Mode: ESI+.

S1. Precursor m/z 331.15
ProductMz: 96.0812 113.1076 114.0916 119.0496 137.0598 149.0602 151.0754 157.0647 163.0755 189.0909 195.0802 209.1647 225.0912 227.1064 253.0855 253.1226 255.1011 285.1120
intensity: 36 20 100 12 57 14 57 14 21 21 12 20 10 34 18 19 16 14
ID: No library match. No confident formula. Low-mass fragments fit 114.0916 C6H12NO+, 113.1076 C6H13N2+, 96.0812 C6H10N+. Retention time: 138 s.

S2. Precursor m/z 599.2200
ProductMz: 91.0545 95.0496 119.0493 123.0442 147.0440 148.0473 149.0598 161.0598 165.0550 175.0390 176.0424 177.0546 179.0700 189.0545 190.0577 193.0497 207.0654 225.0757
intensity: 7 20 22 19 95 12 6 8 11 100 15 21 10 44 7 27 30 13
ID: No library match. No confident formula. Low-mass fragments fit 123.0442 C7H7O2+, 95.0496 C6H7O+, 91.0545 C7H7+. Retention time: 141 s.

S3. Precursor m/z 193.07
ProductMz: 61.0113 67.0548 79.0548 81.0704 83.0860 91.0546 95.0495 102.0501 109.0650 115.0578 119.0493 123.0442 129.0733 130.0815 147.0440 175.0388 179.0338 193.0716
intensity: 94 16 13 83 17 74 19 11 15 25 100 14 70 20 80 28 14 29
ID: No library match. No confident formula. Low-mass fragments fit 109.0650 C7H9O+, 95.0495 C6H7O+, 91.0546 C7H7+, 81.0704 C6H9+, 79.0548 C6H7+, 67.0548 C5H7+. Retention time: 141 s.

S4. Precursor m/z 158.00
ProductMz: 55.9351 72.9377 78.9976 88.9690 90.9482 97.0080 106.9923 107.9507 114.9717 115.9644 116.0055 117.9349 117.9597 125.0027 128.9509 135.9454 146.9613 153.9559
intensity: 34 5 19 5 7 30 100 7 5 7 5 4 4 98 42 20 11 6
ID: Likely inorganic or metal-containing ion. Confidence 0.80. Retention time: 142 s.

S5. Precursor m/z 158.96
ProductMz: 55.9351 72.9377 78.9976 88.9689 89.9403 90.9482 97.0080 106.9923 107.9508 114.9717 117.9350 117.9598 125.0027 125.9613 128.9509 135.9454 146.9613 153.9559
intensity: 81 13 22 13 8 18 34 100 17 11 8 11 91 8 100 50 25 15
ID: Likely inorganic or metal-containing ion. Confidence 0.80. Retention time: 143 s.

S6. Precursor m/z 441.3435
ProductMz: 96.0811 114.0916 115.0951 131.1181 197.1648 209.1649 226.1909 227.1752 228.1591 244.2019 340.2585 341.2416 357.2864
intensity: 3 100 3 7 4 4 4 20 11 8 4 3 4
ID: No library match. No confident formula. Low-mass fragments fit 131.1181 C6H15N2O+, 114.0916 C6H12NO+. Retention time: 143 s.

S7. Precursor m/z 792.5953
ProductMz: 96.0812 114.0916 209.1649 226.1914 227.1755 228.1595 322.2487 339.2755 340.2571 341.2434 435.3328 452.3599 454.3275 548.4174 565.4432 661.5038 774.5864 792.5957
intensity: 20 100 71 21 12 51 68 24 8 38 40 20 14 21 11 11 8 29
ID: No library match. No confident formula. Low-mass fragments fit 114.0916 C6H12NO+, 96.0812 C6H10N+. Retention time: 144 s.

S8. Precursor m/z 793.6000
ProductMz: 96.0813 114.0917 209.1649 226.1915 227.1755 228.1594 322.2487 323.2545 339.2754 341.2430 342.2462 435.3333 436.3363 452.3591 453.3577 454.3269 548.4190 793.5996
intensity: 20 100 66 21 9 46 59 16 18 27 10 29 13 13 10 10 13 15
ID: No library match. No confident formula. Low-mass fragments fit 114.0917 C6H12NO+, 96.0813 C6H10N+. Retention time: 144 s.

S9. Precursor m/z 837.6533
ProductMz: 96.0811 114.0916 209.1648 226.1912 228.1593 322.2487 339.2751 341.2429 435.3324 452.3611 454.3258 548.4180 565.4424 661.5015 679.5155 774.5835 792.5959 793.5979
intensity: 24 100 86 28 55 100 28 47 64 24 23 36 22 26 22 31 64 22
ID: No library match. No confident formula. Low-mass fragments fit 114.0916 C6H12NO+, 96.0811 C6H10N+. Retention time: 145 s.

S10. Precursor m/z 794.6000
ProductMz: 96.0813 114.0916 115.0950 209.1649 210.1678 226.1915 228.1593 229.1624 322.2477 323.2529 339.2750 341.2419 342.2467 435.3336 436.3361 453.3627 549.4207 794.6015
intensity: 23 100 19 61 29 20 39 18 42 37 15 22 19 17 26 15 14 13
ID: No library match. No confident formula. Low-mass fragments fit 114.0916 C6H12NO+, 96.0813 C6H10N+. Retention time: 145 s.

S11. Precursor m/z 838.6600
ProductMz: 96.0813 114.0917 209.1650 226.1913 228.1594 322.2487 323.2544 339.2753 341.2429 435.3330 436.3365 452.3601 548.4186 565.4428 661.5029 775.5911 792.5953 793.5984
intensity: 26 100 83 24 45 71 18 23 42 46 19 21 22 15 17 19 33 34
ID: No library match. No confident formula. Low-mass fragments fit 114.0917 C6H12NO+, 96.0813 C6H10N+. Retention time: 146 s.

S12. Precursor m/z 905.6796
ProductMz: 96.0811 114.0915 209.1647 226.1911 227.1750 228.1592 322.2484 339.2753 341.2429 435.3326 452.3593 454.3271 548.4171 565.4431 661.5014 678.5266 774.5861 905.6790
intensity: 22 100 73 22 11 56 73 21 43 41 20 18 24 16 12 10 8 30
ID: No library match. No confident formula. Low-mass fragments fit 114.0915 C6H12NO+, 96.0811 C6H10N+. Retention time: 150 s.

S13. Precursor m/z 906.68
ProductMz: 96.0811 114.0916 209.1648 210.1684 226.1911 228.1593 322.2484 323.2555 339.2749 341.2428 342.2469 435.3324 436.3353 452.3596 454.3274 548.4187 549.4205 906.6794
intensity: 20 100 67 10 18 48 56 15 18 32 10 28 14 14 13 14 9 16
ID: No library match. No confident formula. Low-mass fragments fit 114.0916 C6H12NO+, 96.0811 C6H10N+. Retention time: 150 s.

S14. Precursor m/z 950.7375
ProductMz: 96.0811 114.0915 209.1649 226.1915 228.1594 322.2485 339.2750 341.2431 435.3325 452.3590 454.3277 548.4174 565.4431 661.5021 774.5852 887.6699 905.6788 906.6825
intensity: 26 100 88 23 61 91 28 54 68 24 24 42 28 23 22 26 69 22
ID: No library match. No confident formula. Low-mass fragments fit 114.0915 C6H12NO+, 96.0811 C6H10N+. Retention time: 150 s.

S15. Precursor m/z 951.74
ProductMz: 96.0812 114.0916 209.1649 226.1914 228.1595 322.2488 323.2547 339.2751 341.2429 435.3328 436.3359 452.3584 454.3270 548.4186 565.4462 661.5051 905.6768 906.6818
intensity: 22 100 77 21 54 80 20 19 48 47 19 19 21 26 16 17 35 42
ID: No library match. No confident formula. Low-mass fragments fit 114.0916 C6H12NO+, 96.0812 C6H10N+. Retention time: 151 s.

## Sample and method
Sample origin: Euphorbiaceae
Mass spectrometer: Q-Exactive Plus
Preparation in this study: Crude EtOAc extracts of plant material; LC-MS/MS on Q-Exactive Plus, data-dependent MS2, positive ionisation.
Method: Q-Exactive Plus, ddMS2, positive mode
Setting: New Caledonia
Extract: ethyl acetate
Material: plant crude extract
Study: New Caledonian Euphorbiaceae part2
